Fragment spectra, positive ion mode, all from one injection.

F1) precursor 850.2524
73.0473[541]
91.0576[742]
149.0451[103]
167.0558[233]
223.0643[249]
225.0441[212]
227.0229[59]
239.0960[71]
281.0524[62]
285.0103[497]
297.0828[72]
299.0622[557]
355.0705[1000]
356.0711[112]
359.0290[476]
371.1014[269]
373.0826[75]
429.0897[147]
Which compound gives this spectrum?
Likely siloxane background ion. Estimated probability 0.95. It comes off at 9.9 min.

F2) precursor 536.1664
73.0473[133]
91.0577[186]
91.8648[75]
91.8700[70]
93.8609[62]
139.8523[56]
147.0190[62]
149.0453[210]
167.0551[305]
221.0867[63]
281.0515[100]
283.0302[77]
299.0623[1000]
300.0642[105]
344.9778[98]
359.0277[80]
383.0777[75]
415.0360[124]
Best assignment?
Likely siloxane background ion. Estimated probability 0.95. It comes off at 10.0 min.

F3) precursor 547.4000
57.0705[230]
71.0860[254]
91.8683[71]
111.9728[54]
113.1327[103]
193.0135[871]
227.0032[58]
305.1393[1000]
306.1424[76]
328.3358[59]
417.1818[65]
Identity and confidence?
Likely formula C33H54O6 ([M+H]+, ion C33H55O6+). Likely class: Benzene and substituted derivatives. Estimated probability 0.99. It comes off at 10.2 min.
Chance of each structure for C33H54O6 [M+H]+: Tris(2-ethylhexyl)trimellitate, CCCCC(CC)COC(=O)c1ccc(C(=O)OCC(CC)CCCC)c(C(=O)OCC(CC)CCCC)c1: 30% | tris(6-methylheptyl) benzene-1,2,4-tricarboxylate, CC(C)CCCCCOC(=O)c1ccc(C(=O)OCCCCCC(C)C)c(C(=O)OCCCCCC(C)C)c1: 12% | trioctyl benzene-1,2,4-tricarboxylate, CCCCCCCCOC(=O)c1ccc(C(=O)OCCCCCCCC)c(C(=O)OCCCCCCCC)c1: 11% | tris(2-ethylhexyl) benzene-1,2,3-tricarboxylate, CCCCC(CC)COC(=O)c1cccc(C(=O)OCC(CC)CCCC)c1C(=O)OCC(CC)CCCC: 4% | tris(6-methylheptyl) benzene-1,2,3-tricarboxylate, CC(C)CCCCCOC(=O)c1cccc(C(=O)OCCCCCC(C)C)c1C(=O)OCCCCCC(C)C: 4% | none of these: 39%
Annotated peaks: 305.1393 C17H21O5+ | 193.0135 C9H5O5+ | 113.1327 C8H17+ | 71.0860 C5H11+ | 57.0705 C4H9+

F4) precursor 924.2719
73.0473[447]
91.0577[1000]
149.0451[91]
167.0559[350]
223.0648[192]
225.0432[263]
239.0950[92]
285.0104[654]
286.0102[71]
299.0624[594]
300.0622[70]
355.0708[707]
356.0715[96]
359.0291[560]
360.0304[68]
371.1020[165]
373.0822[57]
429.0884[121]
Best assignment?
Likely siloxane background ion. Estimated probability 0.95. It comes off at 10.2 min.

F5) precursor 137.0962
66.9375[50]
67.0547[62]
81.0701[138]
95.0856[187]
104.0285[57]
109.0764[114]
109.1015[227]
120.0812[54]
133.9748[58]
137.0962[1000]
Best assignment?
Candidate ion formulas, none certain: C9H13O+ 0.57. Under C9H13O+: fragment formulas: 109.1015 C8H13+, 95.0856 C7H11+, 81.0701 C6H9+, 67.0547 C5H7+. Mass differences fit CO to 109.1015, C2H2O to 95.0856. It comes off at 11.0 min.

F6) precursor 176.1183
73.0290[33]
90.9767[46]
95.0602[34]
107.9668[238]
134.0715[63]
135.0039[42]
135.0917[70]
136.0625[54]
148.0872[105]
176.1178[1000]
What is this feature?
Mass differences fit C2H4 to 148.0872, C3H6 to 134.0715. Low-mass fragments fit 148.0872 C8H10N3+, 135.0917 C8H11N2+, 134.0715 C7H8N3+, 95.0602 C5H7N2+. It comes off at 11.8 min.

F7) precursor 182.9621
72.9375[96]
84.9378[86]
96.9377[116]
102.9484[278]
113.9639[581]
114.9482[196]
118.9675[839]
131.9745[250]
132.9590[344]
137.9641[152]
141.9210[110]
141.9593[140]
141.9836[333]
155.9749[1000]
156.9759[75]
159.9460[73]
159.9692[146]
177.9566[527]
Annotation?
Likely inorganic or metal-containing ion. Estimated probability 0.80. It comes off at 11.9 min.

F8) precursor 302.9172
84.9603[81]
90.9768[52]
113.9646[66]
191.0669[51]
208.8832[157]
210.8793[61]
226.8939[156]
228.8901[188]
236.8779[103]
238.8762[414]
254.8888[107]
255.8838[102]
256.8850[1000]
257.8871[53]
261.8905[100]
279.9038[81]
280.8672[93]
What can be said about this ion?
Likely inorganic or metal-containing ion. Estimated probability 0.80. It comes off at 11.9 min.

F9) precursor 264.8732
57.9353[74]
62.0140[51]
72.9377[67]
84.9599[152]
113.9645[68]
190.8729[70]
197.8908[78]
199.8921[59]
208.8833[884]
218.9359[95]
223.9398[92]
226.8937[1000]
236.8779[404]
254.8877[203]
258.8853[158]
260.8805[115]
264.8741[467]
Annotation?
Likely inorganic or metal-containing ion. Estimated probability 0.80. It comes off at 11.9 min.

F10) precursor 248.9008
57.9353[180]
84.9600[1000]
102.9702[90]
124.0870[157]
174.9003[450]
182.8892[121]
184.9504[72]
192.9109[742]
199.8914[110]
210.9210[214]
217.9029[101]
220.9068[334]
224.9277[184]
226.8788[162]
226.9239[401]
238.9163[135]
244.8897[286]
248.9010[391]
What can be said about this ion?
Likely inorganic or metal-containing ion. Estimated probability 0.80. It comes off at 12.0 min.

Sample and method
Acquired on: Q Exactive
Method: C18 RP, positive, Q Exactive
Run type: blank
Title: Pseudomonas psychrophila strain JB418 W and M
Keywords: bacteria, cheese culture
MassIVE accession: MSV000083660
